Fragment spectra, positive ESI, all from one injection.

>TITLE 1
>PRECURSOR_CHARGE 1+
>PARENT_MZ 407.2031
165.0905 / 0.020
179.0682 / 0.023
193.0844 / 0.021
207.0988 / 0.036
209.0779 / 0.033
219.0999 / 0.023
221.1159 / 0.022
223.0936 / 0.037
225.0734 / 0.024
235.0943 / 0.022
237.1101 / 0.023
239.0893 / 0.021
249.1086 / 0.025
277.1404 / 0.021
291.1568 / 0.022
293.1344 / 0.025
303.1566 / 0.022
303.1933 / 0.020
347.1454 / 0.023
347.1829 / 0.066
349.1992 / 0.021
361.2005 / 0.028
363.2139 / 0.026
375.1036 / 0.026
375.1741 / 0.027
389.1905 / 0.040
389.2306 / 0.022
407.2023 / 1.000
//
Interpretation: C20H32NaO7+; most likely C20H32O7 as [M+Na]+. No structure assigned. Retention 6.8 min.
Peak assignments: 165.0905 C10H13O2+; 179.0682 C8H12NaO3+; 193.0844 C11H13O3+; 207.0988 C10H16NaO3+; 209.0779 C9H14NaO4+ (C11H18O3 lost); 219.0999 C13H15O3+ (C7H17NaO4 lost); 221.1159 C13H17O3+ (C7H15NaO4 lost); 223.0936 C10H16NaO4+ (C10H16O3 lost); 225.0734 C9H14NaO5+ (C11H18O2 lost); 235.0943 C11H16NaO4+ (C9H16O3 lost); 249.1086 C12H18NaO4+ (C8H14O3 lost); 277.1404 C14H22NaO4+ (C6H10O3 lost); 293.1344 C14H22NaO5+ (C6H10O2 lost); 303.1566 C16H24NaO4+ (C4H8O3 lost); 347.1454 C17H24NaO6+ (C3H8O lost); 349.1992 C20H29O5+ (H3NaO2 lost); 363.2139 C19H32NaO5+ (CO2 lost); 407.2023 precursor

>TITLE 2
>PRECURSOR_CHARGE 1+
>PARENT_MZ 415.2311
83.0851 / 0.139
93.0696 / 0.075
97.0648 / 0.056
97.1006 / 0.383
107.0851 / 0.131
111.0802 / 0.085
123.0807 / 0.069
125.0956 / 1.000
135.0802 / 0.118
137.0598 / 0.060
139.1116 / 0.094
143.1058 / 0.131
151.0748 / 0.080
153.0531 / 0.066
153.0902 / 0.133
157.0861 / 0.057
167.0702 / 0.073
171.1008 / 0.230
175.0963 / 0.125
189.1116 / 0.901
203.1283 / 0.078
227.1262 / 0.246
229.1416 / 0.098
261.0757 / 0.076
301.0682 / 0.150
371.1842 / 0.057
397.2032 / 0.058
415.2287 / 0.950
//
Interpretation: Tentative formulas, best first: C21H35O8+ 0.51. The first would be C21H34O8 as [M+H]+. If C21H35O8+: main product ions: 227.1262 C12H19O4+, 189.1116 C9H17O4+, 175.0963 C8H15O4+, 171.1008 C9H15O3+, 167.0702 C9H11O3+, 157.0861 C8H13O3+, 153.0902 C9H13O2+, 153.0531 C8H9O3+, 151.0748 C9H11O2+, 143.1058 C8H15O2+, 139.1116 C9H15O+, 137.0598 C8H9O2+, 135.0802 C9H11O+, 125.0956 C8H13O+, 123.0807 C8H11O+, 111.0802 C7H11O+, 107.0851 C8H11+, 97.1006 C7H13+, 97.0648 C6H9O+, 93.0696 C7H9+, 83.0851 C6H11+. Retention 6.8 min.

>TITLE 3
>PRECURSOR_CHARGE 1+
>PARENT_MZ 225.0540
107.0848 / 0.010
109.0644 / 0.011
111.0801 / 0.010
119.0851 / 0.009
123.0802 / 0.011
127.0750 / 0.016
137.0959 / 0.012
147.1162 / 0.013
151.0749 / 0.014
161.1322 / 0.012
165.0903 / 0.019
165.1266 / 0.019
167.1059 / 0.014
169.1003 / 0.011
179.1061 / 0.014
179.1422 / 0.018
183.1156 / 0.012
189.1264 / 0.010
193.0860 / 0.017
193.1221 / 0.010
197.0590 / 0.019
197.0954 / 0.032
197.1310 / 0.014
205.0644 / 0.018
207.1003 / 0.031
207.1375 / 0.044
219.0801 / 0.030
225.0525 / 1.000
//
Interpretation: Losses from the precursor: CO to 197.0590. Small ions: 151.0749 C9H11O2+, 127.0750 C7H11O2+, 111.0801 C7H11O+. Retention 6.9 min.

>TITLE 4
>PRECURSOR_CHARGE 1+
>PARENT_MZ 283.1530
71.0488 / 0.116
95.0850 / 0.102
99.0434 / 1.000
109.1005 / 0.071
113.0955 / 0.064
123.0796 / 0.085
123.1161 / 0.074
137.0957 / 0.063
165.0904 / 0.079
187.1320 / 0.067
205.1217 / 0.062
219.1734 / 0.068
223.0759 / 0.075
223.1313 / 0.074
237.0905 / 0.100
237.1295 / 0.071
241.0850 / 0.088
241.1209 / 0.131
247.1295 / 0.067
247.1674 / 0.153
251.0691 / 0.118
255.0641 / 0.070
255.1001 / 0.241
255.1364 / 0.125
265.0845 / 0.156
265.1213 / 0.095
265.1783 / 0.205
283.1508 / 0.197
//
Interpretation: The ion is C15H23O5+. A better scan would help confirm this. Retention 6.9 min.

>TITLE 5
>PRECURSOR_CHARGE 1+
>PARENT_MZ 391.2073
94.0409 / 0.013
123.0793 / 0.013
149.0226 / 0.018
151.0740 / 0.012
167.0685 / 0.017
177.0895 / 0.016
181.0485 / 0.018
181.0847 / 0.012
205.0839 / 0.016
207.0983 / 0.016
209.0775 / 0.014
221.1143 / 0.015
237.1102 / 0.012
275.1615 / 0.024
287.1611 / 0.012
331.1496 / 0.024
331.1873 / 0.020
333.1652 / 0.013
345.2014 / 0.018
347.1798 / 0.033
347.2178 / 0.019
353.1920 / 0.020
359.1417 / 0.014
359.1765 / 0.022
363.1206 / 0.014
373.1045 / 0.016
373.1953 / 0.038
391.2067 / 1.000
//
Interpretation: Best ion formula, uncertain: C20H32NaO6+. A better scan would help confirm this. Retention 6.9 min.
Peak assignments: 94.0409 C6H6O+•; 123.0793 C8H11O+; 149.0226 C8H5O3+; 151.0740 C9H11O2+; 177.0895 C11H13O2+; 181.0485 C9H9O4+; 181.0847 C10H13O3+; 207.0983 C10H16NaO3+ (C10H16O3 lost); 209.0775 C9H14NaO4+ (C11H18O2 lost); 221.1143 C11H18NaO3+ (C9H14O3 lost); 275.1615 C15H24NaO3+ (C5H8O3 lost); 287.1611 C16H24NaO3+ (C4H8O3 lost); 331.1496 C17H24NaO5+ (C3H8O lost); 331.1873 C18H28NaO4+ (C2H4O2 lost); 333.1652 C17H26NaO5+ (C3H6O lost); 347.2178 C19H32NaO4+ (CO2 lost); 353.1920 C17H30NaO6+ (C3H2 lost); 391.2067 precursor

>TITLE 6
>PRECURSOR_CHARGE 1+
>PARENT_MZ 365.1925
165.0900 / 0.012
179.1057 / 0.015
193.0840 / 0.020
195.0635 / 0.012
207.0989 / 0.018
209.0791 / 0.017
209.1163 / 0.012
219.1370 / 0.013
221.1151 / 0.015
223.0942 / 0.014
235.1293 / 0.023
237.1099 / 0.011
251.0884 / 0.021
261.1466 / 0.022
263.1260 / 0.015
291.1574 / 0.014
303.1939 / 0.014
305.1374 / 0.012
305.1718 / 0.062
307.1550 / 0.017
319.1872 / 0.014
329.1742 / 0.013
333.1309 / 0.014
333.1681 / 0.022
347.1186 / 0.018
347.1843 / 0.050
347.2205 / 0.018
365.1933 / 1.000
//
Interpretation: Best ion formula, uncertain: C18H30NaO6+. Retention 6.9 min.

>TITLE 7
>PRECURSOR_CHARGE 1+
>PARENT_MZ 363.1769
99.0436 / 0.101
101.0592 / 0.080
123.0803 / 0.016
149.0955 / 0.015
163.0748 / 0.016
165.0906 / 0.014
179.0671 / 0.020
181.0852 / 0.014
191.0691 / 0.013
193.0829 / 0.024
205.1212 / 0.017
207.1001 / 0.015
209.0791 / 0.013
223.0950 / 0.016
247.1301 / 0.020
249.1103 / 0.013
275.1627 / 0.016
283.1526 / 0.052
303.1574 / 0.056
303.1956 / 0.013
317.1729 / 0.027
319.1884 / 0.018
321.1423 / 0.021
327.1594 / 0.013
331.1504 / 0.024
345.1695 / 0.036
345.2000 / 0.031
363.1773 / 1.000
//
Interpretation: Best ion formula, uncertain: C18H28NaO6+. A better scan would help confirm this. Retention 7.0 min.
Peak assignments: 99.0436 C5H7O2+; 101.0592 C5H9O2+; 123.0803 C8H11O+; 149.0955 C10H13O+; 163.0748 C10H11O2+; 165.0906 C10H13O2+ (C8H15NaO4 lost); 179.0671 C8H12NaO3+ (C10H16O3 lost); 181.0852 C10H13O3+ (C8H15NaO3 lost); 191.0691 C11H11O3+ (C7H17NaO3 lost); 193.0829 C9H14NaO3+ (C9H14O3 lost); 205.1212 C13H17O2+ (C5H11NaO4 lost); 207.1001 C12H15O3+ (C6H13NaO3 lost); 209.0791 C11H13O4+ (C7H15NaO2 lost); 223.0950 C12H15O4+ (C6H13NaO2 lost); 247.1301 C13H20NaO3+ (C5H8O3 lost); 275.1627 C17H23O3+ (CH5NaO3 lost); 283.1526 C15H23O5+ (C3H5NaO lost); 303.1574 C18H23O4+ (H5NaO2 lost); 331.1504 C17H24NaO5+ (CH4O lost); 363.1773 precursor

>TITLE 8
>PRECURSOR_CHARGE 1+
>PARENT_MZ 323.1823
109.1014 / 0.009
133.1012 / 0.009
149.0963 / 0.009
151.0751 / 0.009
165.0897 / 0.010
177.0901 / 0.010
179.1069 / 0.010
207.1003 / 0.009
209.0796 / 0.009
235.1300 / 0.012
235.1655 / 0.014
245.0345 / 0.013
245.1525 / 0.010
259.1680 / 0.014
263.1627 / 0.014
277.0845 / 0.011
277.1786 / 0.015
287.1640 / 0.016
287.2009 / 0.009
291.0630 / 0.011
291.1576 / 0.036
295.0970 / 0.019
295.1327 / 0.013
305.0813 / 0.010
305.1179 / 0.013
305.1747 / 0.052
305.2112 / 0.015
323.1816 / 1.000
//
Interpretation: Best ion formula, uncertain: C16H28NaO5+. A better scan would help confirm this. Retention 7.1 min.

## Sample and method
Source given for the study: environmental samples
Instrument: LTQ Orbitrap Elite
Material: sea spray aerosol on filter
Dataset: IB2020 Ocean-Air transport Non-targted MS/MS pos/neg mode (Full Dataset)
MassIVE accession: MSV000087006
